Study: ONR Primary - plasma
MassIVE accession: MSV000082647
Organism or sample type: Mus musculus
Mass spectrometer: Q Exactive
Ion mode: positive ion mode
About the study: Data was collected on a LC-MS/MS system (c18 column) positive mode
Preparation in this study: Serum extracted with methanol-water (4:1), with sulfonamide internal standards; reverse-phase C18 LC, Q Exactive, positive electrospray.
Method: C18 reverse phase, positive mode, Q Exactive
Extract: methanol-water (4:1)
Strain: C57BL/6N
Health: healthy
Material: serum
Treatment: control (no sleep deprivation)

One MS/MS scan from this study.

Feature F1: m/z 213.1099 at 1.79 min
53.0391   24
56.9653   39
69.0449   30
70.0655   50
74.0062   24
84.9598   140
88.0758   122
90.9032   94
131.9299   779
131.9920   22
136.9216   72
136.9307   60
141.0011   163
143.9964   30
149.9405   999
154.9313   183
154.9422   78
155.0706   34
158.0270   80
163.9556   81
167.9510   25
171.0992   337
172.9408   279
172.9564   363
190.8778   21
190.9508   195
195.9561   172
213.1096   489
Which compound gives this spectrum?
Ion formula probably C9H18NaO4+. This spectrum alone may not be enough to confirm it. Some main peaks are unassigned, so the spectrum may be mixed.
